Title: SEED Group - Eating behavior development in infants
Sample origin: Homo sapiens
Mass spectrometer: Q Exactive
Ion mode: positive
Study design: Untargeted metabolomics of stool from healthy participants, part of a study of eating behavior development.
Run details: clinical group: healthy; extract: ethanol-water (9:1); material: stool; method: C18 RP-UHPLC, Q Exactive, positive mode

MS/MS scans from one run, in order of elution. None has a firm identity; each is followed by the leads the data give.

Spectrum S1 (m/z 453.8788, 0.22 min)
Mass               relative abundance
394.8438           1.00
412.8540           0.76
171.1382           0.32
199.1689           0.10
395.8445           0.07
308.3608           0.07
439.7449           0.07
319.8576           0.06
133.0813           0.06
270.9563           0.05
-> Reads as inorganic or metal-containing ion. Confidence 0.80.

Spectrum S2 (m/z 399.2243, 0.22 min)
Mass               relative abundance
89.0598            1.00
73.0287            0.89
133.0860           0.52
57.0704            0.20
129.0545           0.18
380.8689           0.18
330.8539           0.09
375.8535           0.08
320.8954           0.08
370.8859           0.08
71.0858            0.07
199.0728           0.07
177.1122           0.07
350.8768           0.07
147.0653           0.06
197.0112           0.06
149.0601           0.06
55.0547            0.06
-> Ion formula probably C17H35O10+. Confidence 0.63.
Assigned peaks: 55.0547 C4H7+; 57.0704 C4H9+; 71.0858 C5H11+; 73.0287 C3H5O2+; 89.0598 C4H9O2+; 129.0545 C6H9O3+; 147.0653 C6H11O4+; 149.0601 C9H9O2+; 177.1122 C8H17O4+
Ranked candidates for C17H34O10 [M+H]+: O=C(O)CCOCCOCCOCCOCCOCCOCCOCCO 36%; not listed 64%

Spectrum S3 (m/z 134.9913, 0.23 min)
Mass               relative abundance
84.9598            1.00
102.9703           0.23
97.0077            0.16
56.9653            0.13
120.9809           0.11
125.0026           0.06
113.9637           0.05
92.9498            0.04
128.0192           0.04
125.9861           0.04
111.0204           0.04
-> Reads as inorganic or metal-containing ion. This scan alone may not settle the call. Confidence 0.78.

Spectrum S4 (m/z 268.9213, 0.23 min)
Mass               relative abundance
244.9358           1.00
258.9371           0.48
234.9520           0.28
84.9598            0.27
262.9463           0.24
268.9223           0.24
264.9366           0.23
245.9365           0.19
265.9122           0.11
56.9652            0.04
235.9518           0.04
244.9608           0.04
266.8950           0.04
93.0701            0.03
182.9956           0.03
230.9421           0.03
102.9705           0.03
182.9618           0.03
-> Reads as inorganic or metal-containing ion. Confidence 0.80.

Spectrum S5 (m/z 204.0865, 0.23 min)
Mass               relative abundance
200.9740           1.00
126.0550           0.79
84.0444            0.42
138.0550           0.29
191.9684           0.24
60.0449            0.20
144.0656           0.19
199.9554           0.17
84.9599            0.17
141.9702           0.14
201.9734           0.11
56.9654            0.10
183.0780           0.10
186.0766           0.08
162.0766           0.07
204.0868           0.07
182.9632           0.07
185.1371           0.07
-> C8H14NO5+; most likely C8H13NO5 as [M+H]+. No structure assigned. Much of the strong signal is not assigned to this ion.

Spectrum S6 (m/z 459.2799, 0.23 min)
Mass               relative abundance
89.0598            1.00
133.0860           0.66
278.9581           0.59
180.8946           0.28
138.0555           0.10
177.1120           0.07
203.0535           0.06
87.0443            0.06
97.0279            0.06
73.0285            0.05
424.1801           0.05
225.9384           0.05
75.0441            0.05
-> [M+H]+ of C20H42O11, probably decaethylene glycol, OCCOCCOCCOCCOCCOCCOCCOCCOCCOCCO. Class: Organooxygen compounds. Confidence 0.76.
Assigned peaks: 73.0285 C3H5O2+; 75.0441 C3H7O2+; 87.0443 C4H7O2+; 89.0598 C4H9O2+ (piece *CCOCCO); 97.0279 C5H5O2+; 177.1120 C8H17O4+ (piece *CCOCCOCCOCCO)
Ranked candidates for C20H42O11 [M+H]+: decaethylene glycol, OCCOCCOCCOCCOCCOCCOCCOCCOCCOCCO 76%; not listed 24%

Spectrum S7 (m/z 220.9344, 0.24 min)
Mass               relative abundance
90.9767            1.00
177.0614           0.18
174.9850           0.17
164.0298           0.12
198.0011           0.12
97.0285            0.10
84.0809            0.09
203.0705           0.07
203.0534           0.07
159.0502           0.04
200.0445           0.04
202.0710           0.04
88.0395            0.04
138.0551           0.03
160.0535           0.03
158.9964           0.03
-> Reads as inorganic or metal-containing ion. This scan alone may not settle the call. Confidence 0.78.

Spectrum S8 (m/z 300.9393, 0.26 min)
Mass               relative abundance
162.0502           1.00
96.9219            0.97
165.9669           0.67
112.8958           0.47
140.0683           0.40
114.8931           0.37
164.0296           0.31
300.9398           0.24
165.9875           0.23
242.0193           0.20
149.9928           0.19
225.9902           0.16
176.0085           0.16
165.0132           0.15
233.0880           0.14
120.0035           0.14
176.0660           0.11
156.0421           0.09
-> Reads as inorganic or metal-containing ion. This scan alone may not settle the call. Confidence 0.78.

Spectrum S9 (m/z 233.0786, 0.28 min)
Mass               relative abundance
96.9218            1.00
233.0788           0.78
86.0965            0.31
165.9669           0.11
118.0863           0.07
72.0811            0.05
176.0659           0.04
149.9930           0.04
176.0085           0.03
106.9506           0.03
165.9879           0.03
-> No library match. Formula: undetermined. Low-mass fragments fit 118.0863 C5H12NO2+, 86.0965 C5H12N+. Commonly read as 86.0965 (leucine or isoleucine immonium), though other structures fit.

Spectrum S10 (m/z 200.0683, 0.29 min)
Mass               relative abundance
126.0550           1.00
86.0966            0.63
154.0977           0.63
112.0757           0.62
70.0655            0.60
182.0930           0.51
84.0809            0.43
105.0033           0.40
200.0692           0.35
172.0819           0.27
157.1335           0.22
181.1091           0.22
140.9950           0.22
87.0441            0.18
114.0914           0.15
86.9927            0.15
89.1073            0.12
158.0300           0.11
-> Composition C7H15KNO3+; not identified further. Another ion of the same compound would help confirm this.

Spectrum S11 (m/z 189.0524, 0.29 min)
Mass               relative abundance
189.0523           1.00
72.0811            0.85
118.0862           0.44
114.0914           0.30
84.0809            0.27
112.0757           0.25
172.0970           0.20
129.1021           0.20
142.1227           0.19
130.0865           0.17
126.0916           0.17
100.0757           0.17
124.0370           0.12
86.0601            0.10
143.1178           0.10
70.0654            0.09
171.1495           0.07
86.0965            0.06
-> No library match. Formula: undetermined. Low-mass fragments fit 86.0601 C4H8NO+, 84.0809 C5H10N+, 72.0811 C4H10N+, 70.0654 C4H8N+. Commonly read as 84.0809 (lysine or pipecolate immonium), though other structures fit.

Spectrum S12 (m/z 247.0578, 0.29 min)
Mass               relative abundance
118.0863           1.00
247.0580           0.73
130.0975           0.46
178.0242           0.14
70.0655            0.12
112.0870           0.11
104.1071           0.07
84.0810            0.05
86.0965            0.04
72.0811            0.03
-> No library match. Formula: undetermined. Low-mass fragments fit 118.0863 C5H12NO2+, 70.0655 C4H8N+.

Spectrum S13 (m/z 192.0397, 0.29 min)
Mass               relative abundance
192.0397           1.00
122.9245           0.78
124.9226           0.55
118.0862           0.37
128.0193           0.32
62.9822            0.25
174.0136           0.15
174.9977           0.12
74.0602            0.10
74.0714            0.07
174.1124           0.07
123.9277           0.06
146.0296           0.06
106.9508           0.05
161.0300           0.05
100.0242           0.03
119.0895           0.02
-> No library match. Formula: undetermined.

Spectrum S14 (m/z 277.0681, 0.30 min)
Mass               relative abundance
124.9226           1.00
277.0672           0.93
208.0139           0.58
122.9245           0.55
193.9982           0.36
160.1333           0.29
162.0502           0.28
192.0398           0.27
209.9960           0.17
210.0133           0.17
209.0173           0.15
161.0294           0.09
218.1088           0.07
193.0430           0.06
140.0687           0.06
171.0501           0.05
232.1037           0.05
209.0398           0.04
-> Ion formula probably C12H14NaO6+. Another ion of the same compound would help confirm this.

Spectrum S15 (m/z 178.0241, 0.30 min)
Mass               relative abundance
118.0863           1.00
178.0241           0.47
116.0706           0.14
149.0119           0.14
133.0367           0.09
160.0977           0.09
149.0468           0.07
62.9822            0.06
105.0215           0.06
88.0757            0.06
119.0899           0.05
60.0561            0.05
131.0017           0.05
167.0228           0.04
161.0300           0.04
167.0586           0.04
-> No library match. Formula: undetermined.

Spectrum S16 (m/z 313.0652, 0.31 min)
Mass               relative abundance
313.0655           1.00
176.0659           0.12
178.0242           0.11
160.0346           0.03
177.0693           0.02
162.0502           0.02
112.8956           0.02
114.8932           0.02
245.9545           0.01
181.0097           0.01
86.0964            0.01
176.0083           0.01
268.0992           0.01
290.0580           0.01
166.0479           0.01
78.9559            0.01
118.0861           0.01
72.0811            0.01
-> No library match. Formula: undetermined. Low-mass fragments fit 118.0861 C5H12NO2+, 86.0964 C5H12N+, 72.0811 C4H10N+.

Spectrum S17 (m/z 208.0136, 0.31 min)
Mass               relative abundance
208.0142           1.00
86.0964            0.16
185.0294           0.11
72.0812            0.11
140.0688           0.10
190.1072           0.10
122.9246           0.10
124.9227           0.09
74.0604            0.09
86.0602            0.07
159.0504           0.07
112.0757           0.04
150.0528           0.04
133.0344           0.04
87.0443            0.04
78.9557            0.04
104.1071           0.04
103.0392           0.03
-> Reads as inorganic or metal-containing ion. This scan alone may not settle the call. Confidence 0.78.

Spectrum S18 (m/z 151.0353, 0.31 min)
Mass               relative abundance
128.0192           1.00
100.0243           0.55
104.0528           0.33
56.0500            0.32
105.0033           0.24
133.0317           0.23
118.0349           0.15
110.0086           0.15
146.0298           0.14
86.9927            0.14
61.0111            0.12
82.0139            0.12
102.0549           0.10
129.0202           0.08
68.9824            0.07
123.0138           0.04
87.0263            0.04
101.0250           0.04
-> Likely magnesium adduct ion: MgC5H7N2O2+. This scan alone may not settle the call. Confidence 0.77.

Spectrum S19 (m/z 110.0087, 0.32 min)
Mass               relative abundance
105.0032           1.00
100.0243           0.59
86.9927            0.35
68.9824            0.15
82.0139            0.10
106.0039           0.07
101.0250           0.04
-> Likely magnesium adduct ion: MgC3H4NO2+. Confidence 0.96.

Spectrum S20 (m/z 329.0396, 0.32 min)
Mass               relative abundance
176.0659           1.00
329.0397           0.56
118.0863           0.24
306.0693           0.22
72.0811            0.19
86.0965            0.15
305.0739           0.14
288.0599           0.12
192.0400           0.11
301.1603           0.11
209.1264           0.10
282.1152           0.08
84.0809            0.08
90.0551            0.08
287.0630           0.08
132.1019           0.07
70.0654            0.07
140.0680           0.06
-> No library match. Formula: undetermined. Low-mass fragments fit 118.0863 C5H12NO2+, 90.0551 C3H8NO2+, 86.0965 C5H12N+, 84.0809 C5H10N+, 72.0811 C4H10N+, 70.0654 C4H8N+.

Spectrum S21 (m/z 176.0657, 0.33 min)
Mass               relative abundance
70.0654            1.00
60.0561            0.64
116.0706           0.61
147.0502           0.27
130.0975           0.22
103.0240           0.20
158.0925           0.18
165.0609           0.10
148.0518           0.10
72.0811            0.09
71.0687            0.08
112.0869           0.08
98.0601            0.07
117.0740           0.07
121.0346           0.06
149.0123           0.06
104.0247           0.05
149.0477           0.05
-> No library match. Formula: undetermined.

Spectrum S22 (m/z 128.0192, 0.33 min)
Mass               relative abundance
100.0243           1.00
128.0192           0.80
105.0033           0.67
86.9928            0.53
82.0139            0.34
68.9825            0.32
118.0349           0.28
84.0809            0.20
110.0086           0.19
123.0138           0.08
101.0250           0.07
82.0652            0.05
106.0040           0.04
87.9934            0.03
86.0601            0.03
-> Likely magnesium adduct ion: MgC3H6NO3+. Confidence 0.73.

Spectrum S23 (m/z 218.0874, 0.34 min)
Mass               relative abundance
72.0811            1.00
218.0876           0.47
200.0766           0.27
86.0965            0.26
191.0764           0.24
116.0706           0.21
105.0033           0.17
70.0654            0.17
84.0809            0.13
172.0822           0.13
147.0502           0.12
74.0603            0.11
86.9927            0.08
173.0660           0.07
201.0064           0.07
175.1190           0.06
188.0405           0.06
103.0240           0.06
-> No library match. Formula: undetermined. Mass differences fit H2O to 200.0766, HCN to 191.0764, CH2O2 to 172.0822.

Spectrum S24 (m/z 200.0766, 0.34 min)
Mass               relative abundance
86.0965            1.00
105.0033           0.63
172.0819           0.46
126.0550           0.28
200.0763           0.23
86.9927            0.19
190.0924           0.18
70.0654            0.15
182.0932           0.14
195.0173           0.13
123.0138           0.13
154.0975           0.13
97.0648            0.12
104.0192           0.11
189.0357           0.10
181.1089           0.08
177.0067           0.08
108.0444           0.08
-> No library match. Formula: undetermined. Mass differences fit CO to 172.0819.

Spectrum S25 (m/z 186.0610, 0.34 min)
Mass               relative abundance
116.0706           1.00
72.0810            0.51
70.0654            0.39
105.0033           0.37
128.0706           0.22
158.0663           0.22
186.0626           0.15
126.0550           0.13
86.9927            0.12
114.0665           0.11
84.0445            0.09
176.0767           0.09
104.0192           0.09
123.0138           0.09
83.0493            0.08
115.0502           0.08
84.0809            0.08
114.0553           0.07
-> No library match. Formula: undetermined. Mass differences fit CO to 158.0663. Low-mass fragments fit 116.0706 C5H10NO2+, 115.0502 C4H7N2O2+.
